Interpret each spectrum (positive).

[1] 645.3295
58.0658=2 C3H8N+
59.0737=3
60.0815=9 C3H10N+
61.0803=1
69.0706=1 C5H9+
86.0969=5 C5H12N+
86.1016=1
105.0700=1 C8H9+
131.0492=4 C9H7O+
146.0597=2 C9H8NO+
187.1085=1 C8H15N2O3+
211.0755=11 C14H11O2+
248.1071=1 C17H14NO+
249.1151=2 C17H15NO+•
250.1234=1 C17H16NO+
275.1392=1 C15H19N2O3+
276.1024=2 C18H14NO2+
286.1078=2 C16H16NO4+
301.1180=2 C16H17N2O4+
308.1898=2 C20H24N2O+•
309.1956=11 C20H25N2O+
335.1747=2 C21H23N2O2+
361.1939=1 C28H25+
429.2177=6 C27H29N2O3+
457.2153=1 C33H29O2+
464.2190=1 C26H30N3O5+
481.2452=3 C26H33N4O5+
486.4975=1
523.2912=2 C29H39N4O5+
568.2430=1 C33H34N3O6+ (loss of C3H11NO)
586.2545=5 C33H36N3O7+ (loss of C3H9N)
617.3344=3 C35H45N4O6+ (loss of CO)
645.3281=100 C36H45N4O7+ (precursor)
Assignment: Ion formula probably C36H45N4O7+. This scan alone may not settle the call. Confidence 0.76. Retention 289 s.

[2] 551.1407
69.0342=9 C4H5O+
73.0291=4 C3H5O2+
85.0290=4 C4H5O2+
87.0446=8 C4H7O2+
97.0288=13 C5H5O2+
99.0445=5 C5H7O2+
115.0392=16 C5H7O3+
133.0497=13 C5H9O4+
229.0708=3
287.0549=100 C15H11O6+
329.0653=4 C17H13O7+
353.0653=5 C19H13O7+
383.0759=9 C20H15O8+
401.0864=4
419.0971=9 C20H19O10+
Assignment: [M+H]+ of C25H26O14; a weak lead is O=c1c(OC2OC(CO)C(O)C2OC2OCC(O)C(O)C2O)c(-c2ccc(O)cc2)oc2cc(O)cc(O)c12 or something close to it. Class: Flavonoids. Confidence 0.53. Retention 289 s.
Structure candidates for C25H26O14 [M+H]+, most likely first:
  0.15 O=c1c(OC2OC(CO)C(O)C2OC2OCC(O)C(O)C2O)c(-c2ccc(O)cc2)oc2cc(O)cc(O)c12
  0.04 O=c1c(OC2OCC(O)C(O)C2OC2OCC(O)C(O)C2O)c(-c2ccc(O)cc2)oc2cc(O)cc(O)c12
  0.81 not listed

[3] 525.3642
69.0705=8 C5H9+
81.0705=34 C6H9+
83.0861=9 C6H11+
85.0654=39 C5H9O+
95.0860=28 C7H11+
97.1016=7 C7H13+
99.0808=20 C6H11O+
107.0858=10 C8H11+
109.1015=36 C8H13+
111.0810=6 C7H11O+
111.1171=7 C8H15+
121.1015=11 C9H13+
123.1171=37 C9H15+
125.0961=9 C8H13O+
127.1121=6 C8H15O+
135.1170=20 C10H15+
137.1325=29 C10H17+
139.1119=10 C9H15O+
149.1326=51 C11H17+
151.1481=8 C11H19+
153.1274=11 C10H17O+
163.1481=26 C12H19+
165.1642=6 C12H21+
167.1431=20 C11H19O+
171.1380=21 C10H19O2+
177.1639=11 C13H21+
191.1792=12 C14H23+
205.1955=10 C15H25+
217.1950=7 C16H25+
273.2577=19 C20H33+
279.2683=27 C19H35O+
291.2681=100
297.2790=15 C19H37O2+
309.2786=82
327.2896=31 C20H39O3+
345.3003=9 C20H41O4+
Assignment: Likely formula C26H52O10 ([M+H]+, ion C26H53O10+). This scan alone may not settle the call. Confidence 0.78. Retention 290 s.

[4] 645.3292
58.0659=5 C3H8N+
59.0737=3
60.0816=13 C3H10N+
86.0969=6 C5H12N+
120.0814=1 C8H10N+
131.0490=5 C9H7O+
134.0604=1 C8H8NO+
141.1022=1 C7H13N2O+
146.0602=1 C9H8NO+
172.0395=1 C10H6NO2+
187.1080=1 C8H15N2O3+
211.0754=10 C14H11O2+
215.1034=1 C9H15N2O4+
248.1069=1 C17H14NO+
249.1154=2 C17H15NO+•
250.1230=2 C17H16NO+
275.1400=1 C15H19N2O3+
276.1023=2 C18H14NO2+
277.1551=1 C15H21N2O3+
286.1079=1 C16H16NO4+
301.1188=1 C16H17N2O4+
308.1876=3 C20H24N2O+•
309.1959=12 C20H25N2O+
335.1753=2 C21H23N2O2+
361.1912=1 C23H25N2O2+
429.2173=9 C27H29N2O3+
457.2109=2
464.2188=1 C26H30N3O5+
481.2472=2
523.2938=4
524.2524=1
555.3354=1 C34H43N4O3+ (loss of C2H2O4)
568.2455=1 C33H34N3O6+ (loss of C3H11NO)
586.2550=6 C33H36N3O7+ (loss of C3H9N)
617.3339=8 C35H45N4O6+ (loss of CO)
645.3282=100 C36H45N4O7+ (precursor)
Assignment: Ion formula probably C36H45N4O7+. This scan alone may not settle the call. Confidence 0.75. Retention 290 s.

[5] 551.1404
69.0343=8 C4H5O+
73.0292=4 C3H5O2+
85.0290=6 C4H5O2+
87.0447=8 C4H7O2+
97.0289=15 C5H5O2+
99.0445=5 C5H7O2+
115.0393=17 C5H7O3+
133.0495=12 C5H9O4+
157.0495=4
287.0550=100 C15H11O6+
329.0663=4
353.0651=5 C19H13O7+
371.1481=3
383.0757=10 C20H15O8+
401.0877=5 C20H17O9+
419.0980=11 C20H19O10+
Assignment: [M+H]+ of C25H26O14; a weak lead is O=c1c(OC2OC(CO)C(O)C2OC2OCC(O)C(O)C2O)c(-c2ccc(O)cc2)oc2cc(O)cc(O)c12 or something close to it. Class: Flavonoids. Confidence 0.53. Retention 291 s.
Structure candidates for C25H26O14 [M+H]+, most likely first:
  0.15 O=c1c(OC2OC(CO)C(O)C2OC2OCC(O)C(O)C2O)c(-c2ccc(O)cc2)oc2cc(O)cc(O)c12
  0.04 O=c1c(OC2OCC(O)C(O)C2OC2OCC(O)C(O)C2O)c(-c2ccc(O)cc2)oc2cc(O)cc(O)c12
  0.81 not listed

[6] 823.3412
140.1069=4 C8H14NO+
442.1974=8 C23H28N3O6+
464.1806=4
476.1810=7 C26H26N3O6+
494.1920=100 C26H28N3O7+
496.2075=29 C26H30N3O7+
611.2510=3
615.2813=6
629.2609=13
633.2913=32
643.2755=7
661.2862=78
Assignment: Likely formula C41H50N4O14 ([M+H]+, ion C41H51N4O14+). This scan alone may not settle the call. Confidence 0.72. Retention 291 s.
Structure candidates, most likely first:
  0.07 COC(=O)C1C(=O)c2c([nH]c(Cc3[nH]c(C=O)c(C)c3CCOC3OC(CO)C(O)C(O)C3O)c2C)C1c1[nH]c(CC2NC(=O)C(C(O)CO)=C2C)c(C)c1CCC(=O)O as [M+H-H2O]+
  0.05 COC(=O)C1C(=O)c2c([nH]c(Cc3[nH]c(C=O)c(C)c3CCOC3OC(CO)C(O)C(O)C3O)c2C)C1c1[nH]c(CC2NC(=O)C(C3CO3)=C2C)c(C)c1CCC(=O)O as [M+H]+ (in silico)
  0.04 COC(=O)C1C(=O)c2c([nH]c(Cc3[nH]c(C=O)c(C)c3CCOC3OC(CO)C(O)C(O)C3O)c2C)C1c1[nH]c(C=C2NC(=O)C(CCO)=C2C)c(C)c1CCC(=O)O as [M+H]+ (in silico)
  0.84 not listed

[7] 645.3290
58.0659=5 C3H8N+
59.0738=4
60.0816=13 C3H10N+
86.0969=7 C5H12N+
131.0493=4 C9H7O+
141.1026=1 C7H13N2O+
146.0603=1 C9H8NO+
148.1122=1 C10H14N+
172.0391=1 C10H6NO2+
187.1080=1 C8H15N2O3+
211.0755=10 C14H11O2+
215.1034=1 C9H15N2O4+
248.1072=1 C17H14NO+
249.1143=3 C15H13N4+
250.1226=2 C17H16NO+
275.1391=1 C15H19N2O3+
276.1025=3 C18H14NO2+
286.1075=1 C16H16NO4+
301.1186=1 C16H17N2O4+
308.1891=3 C20H24N2O+•
309.1963=11 C20H25N2O+
335.1759=1 C21H23N2O2+
361.1919=1 C23H25N2O2+
370.1452=1 C24H20NO3+
429.2177=10 C27H29N2O3+
457.2130=2 C28H29N2O4+
464.2187=1 C26H30N3O5+
481.2447=2 C26H33N4O5+
523.2908=3 C29H39N4O5+
524.2555=1 C32H34N3O4+
555.3343=2 C34H43N4O3+ (loss of C2H2O4)
568.2441=2 C33H34N3O6+ (loss of C3H11NO)
586.2562=6 C33H36N3O7+ (loss of C3H9N)
601.3392=1 C35H45N4O5+ (loss of CO2)
617.3333=10 C35H45N4O6+ (loss of CO)
645.3285=100 C36H45N4O7+ (precursor)
Assignment: Ion formula probably C36H45N4O7+. This scan alone may not settle the call. Confidence 0.76. Retention 291 s.

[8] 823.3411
138.0914=5 C8H12NO+
140.1069=10 C8H14NO+
165.1635=3
207.0647=5 C11H11O4+
216.1372=5
299.1021=5 C16H15N2O4+
418.1731=4
442.1995=8
464.1830=7 C25H26N3O6+
476.1831=9 C26H26N3O6+
494.1922=100 C26H28N3O7+
496.2062=23
629.2620=9
633.2935=17
643.2670=4
661.2853=25
Assignment: Likely formula C41H50N4O14 ([M+H]+, ion C41H51N4O14+). This scan alone may not settle the call. Confidence 0.79. Retention 292 s.

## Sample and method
Sample origin: Hydnophytum simplex
Instrument: Orbitrap Fusion
Material: leaf
Setting: botanical garden, adult live plants
Data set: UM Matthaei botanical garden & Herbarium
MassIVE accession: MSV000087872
